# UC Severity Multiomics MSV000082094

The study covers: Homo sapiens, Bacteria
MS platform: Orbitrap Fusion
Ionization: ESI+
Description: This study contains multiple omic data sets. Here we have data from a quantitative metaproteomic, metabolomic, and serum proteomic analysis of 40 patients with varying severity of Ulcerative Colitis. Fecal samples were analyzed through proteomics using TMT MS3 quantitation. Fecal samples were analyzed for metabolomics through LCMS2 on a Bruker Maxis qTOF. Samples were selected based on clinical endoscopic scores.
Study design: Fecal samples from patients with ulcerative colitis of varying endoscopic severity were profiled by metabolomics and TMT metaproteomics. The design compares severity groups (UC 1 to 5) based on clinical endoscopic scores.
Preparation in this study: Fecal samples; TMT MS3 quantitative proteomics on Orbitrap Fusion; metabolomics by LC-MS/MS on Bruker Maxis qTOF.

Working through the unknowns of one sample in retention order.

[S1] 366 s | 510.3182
107.0862 23 C8H11+
121.1010 23 C9H13+
133.1008 20 C10H13+
135.1165 25 C10H15+
136.0397 22 C7H6NO2+
145.1006 19 C11H13+
147.1167 23 C11H15+
149.1325 25 C11H17+
154.0499 19 C7H8NO3+
159.1160 25 C12H15+
161.1326 23 C12H17+
177.1270 19 C12H17O+
187.1486 17 C14H19+
201.1637 51 C15H21+
215.1789 44 C16H23+
218.0811 44 C12H12NO3+
229.1955 17
236.0919 100 C12H14NO4+
321.2574 27 C24H33+
339.2682 47 C24H35O+
492.3120 50
493.3136 20
Annotation: Best ion formula, uncertain: C31H44NO5+.

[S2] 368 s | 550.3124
126.0914 6 C7H12NO+
140.0797 3
175.1160 5
176.0331 4 C9H6NO3+
211.0946 3
236.0428 4 C13H9NaO3+•
251.0887 4 C11H16NaO5+
251.1775 3
254.0655 3 C11H12NO6+
255.1728 3 C18H23O+
267.1274 3
293.2089 5 C16H30NaO3+
313.2072 4
321.1827 3
340.2592 3 C21H35NNaO+
358.0698 4
384.3060 3
399.3792 3
532.3011 26 C31H43NNaO5+ (H2O lost)
533.3079 13 C31H44NNaO5+•
548.2771 3
550.3144 100 C31H45NNaO6+ (precursor)
Annotation: C31H45NNaO6+; most likely C31H45NO6 as [M+Na]+. No structure assigned. Class: Steroids and steroid derivatives. This ion alone may not settle the call.

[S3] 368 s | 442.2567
95.0840 11
97.0653 10 C6H9O+
109.0654 12 C7H9O+
109.0997 17
133.1000 9 C10H13+
135.0333 19
153.0363 10
154.0485 12 C7H8NO3+
173.1312 8 C13H17+
180.0643 36 C9H10NO3+
190.0482 36
201.1640 23 C15H21+
202.1697 12
206.0824 9
208.0602 100 C10H10NO4+
209.0635 13
237.1060 10
253.1982 21
271.2013 11
289.2080 9
424.2456 10 C26H34NO4+ (H2O lost)
442.2591 34 C26H36NO5+ (precursor)
Annotation: Best ion formula, uncertain: C26H36NO5+. This spectrum alone may not be enough to confirm it.

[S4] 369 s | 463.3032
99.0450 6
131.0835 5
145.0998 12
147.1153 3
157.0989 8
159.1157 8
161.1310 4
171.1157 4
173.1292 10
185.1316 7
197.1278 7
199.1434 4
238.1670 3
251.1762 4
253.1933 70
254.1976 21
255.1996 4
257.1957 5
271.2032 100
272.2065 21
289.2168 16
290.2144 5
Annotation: Best ion formula, uncertain: C27H43O6+. This scan alone may not settle the call.

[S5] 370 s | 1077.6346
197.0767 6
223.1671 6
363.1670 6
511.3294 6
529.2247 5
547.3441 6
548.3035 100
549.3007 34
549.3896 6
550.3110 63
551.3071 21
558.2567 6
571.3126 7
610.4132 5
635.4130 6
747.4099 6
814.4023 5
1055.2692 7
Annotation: Best ion formula, uncertain: C62H90N2NaO12+. This ion alone may not settle the call. Some main peaks are unassigned, so the spectrum may be mixed.

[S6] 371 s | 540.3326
145.0954 3
148.0398 16 C8H6NO2+
163.1086 4
166.0490 100 C8H8NO3+
167.0539 7
187.1431 4
215.1759 6
227.1404 7
245.1538 5 C16H21O2+
277.1462 3
309.2568 39 C23H33+
310.2695 5
319.2358 4
337.2503 9
355.2622 19 C24H35O2+
373.2691 14
526.3195 14 C28H48NO6S+ (CH2 lost)
Annotation: Best ion formula, uncertain: C29H50NO6S+.

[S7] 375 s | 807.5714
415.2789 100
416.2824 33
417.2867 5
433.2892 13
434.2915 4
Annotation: Composition C48H80NaO8+; not identified further.

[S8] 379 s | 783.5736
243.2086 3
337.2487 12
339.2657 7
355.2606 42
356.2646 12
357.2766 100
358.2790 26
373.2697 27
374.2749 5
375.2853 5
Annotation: Best ion formula, uncertain: C48H79O8+. This scan alone may not settle the call.

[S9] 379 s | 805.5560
413.2639 100 C24H38NaO4+
414.2679 23
415.2785 16
Annotation: Best ion formula, uncertain: C48H78NaO8+. This ion alone may not settle the call.

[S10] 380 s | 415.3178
95.0860 13 C7H11+
105.0710 12
107.0855 16 C8H11+
119.0860 23 C9H11+
131.0847 19 C10H11+
133.1007 19 C10H13+
145.1001 23 C11H13+
147.1167 24 C11H15+
157.0998 14 C12H13+
159.1176 24
171.1158 12 C13H15+
175.1479 12 C13H19+
185.1295 18
187.1472 13 C14H19+
199.1482 23 C15H19+
213.1622 12 C16H21+
227.1757 18
239.1768 16
255.2077 22
337.2520 12 C24H33O+ (C3H10O2 lost)
397.3089 51 C27H41O2+ (H2O lost)
413.2648 100
Annotation: Composition C27H43O3+; not identified further. Class: Steroids and steroid derivatives.

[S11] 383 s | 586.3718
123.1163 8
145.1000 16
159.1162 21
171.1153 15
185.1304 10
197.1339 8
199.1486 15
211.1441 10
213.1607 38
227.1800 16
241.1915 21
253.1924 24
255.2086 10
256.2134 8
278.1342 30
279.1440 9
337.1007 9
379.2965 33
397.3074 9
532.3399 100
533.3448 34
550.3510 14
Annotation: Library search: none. Formula: undetermined. Low-mass fragments fit 159.1162 C12H15+, 123.1163 C9H15+.

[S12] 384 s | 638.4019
106.0647 5 C7H8N+
134.0590 100 C8H8NO+
149.0530 9
152.0676 48
153.0685 10
159.1208 8
176.1571 6
201.1629 8 C15H21+
205.1564 8
223.1660 8
232.1451 9
245.1643 7
278.1032 6
337.0968 19
338.0967 6
348.1782 6 C19H26NO5+
363.2186 6
410.2525 6 C22H36NO6+
441.3322 9
524.3143 8 C35H42NO3+
598.2429 6
638.4095 19 C38H56NO7+ (precursor)
Annotation: Best ion formula, uncertain: C38H56NO7+. This scan alone may not settle the call.

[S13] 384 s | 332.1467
98.9846 5
105.0323 64 C7H5O+
106.0356 17
108.0913 5
113.1114 6
149.0600 100 C9H9O2+
150.0677 8
202.1154 6
225.0417 6
227.0442 6
260.0275 4
330.2788 4
Annotation: Best ion formula, uncertain: C18H22NO5+. This ion alone may not settle the call.

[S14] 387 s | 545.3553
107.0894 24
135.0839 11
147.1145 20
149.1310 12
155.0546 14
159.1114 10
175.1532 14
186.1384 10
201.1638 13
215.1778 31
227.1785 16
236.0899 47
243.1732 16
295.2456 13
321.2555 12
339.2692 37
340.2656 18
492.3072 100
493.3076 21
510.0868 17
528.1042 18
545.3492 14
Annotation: Best ion formula, uncertain: C31H49N2O6+.

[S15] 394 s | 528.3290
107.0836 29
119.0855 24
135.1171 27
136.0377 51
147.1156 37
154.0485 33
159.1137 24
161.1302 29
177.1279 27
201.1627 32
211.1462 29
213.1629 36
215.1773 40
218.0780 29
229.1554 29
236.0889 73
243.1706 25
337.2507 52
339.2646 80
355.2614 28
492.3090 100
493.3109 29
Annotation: Composition C31H46NO6+; not identified further. This scan alone may not settle the call.

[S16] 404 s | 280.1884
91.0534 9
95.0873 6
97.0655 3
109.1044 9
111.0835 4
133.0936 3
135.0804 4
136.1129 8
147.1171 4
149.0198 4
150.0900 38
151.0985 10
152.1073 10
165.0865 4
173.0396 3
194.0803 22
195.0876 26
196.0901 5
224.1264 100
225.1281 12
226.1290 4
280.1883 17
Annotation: C16H26NO3+; most likely C16H25NO3 as [M+H]+. No structure assigned.

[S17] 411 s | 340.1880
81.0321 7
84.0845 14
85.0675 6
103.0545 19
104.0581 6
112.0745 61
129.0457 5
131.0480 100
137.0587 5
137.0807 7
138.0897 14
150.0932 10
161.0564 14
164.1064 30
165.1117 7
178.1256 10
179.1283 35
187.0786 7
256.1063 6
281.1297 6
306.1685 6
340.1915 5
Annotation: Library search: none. Formula: undetermined. Low-mass fragments fit 164.1064 C10H14NO+, 137.0807 C5H13O4+, 103.0545 C8H7+.

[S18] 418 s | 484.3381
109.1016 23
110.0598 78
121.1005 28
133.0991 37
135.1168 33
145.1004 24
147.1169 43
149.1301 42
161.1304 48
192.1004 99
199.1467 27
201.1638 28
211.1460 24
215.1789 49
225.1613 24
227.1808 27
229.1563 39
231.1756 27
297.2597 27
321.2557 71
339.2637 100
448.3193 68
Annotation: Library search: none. Formula: undetermined. Precursor loses 2 H2O to 448.3193. Low-mass fragments fit 147.1169 C11H15+, 145.1004 C11H13+, 135.1168 C10H15+, 121.1005 C9H13+, 110.0598 C6H8NO+.

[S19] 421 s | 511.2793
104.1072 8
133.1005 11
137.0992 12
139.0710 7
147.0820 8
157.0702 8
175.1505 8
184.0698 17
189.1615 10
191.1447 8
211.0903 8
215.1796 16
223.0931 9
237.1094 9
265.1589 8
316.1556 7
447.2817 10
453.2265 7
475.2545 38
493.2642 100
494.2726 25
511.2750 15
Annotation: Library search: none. Formula: undetermined. Low-mass fragments fit 133.1005 C10H13+, 104.1072 C5H14NO+.

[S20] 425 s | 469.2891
85.0284 8 C4H5O2+
97.1030 5
98.9852 53
105.0693 7 C8H9+
107.0838 5
118.0514 5
123.0467 6
123.1157 5 C9H15+
130.0625 5
139.0378 6 C7H7O3+
147.1169 6 C11H15+
155.0103 100
157.0146 5
159.0881 7
165.0848 6
173.0215 14
179.0675 8 C8H12NaO3+
179.1433 5 C12H19O+
197.0765 5
229.0451 6
247.0925 7 C12H16NaO4+
248.1698 6
Annotation: C27H42NaO5+; most likely C27H42O5 as [M+Na]+. No structure assigned. This ion alone may not settle the call.

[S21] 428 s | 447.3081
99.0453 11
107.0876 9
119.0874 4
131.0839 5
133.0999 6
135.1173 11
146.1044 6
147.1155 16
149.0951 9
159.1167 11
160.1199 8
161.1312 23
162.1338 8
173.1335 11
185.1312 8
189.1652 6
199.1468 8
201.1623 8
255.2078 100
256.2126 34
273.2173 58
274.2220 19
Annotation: Best ion formula, uncertain: C27H43O5+. This spectrum alone may not be enough to confirm it. Some main peaks are unassigned, so the spectrum may be mixed.

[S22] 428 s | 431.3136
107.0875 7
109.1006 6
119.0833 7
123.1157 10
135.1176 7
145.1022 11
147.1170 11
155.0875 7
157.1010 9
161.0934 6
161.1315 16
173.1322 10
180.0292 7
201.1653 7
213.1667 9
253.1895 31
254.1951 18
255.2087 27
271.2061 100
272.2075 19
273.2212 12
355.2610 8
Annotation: C27H43O4+; most likely C27H42O4 as [M+H]+. No structure assigned.
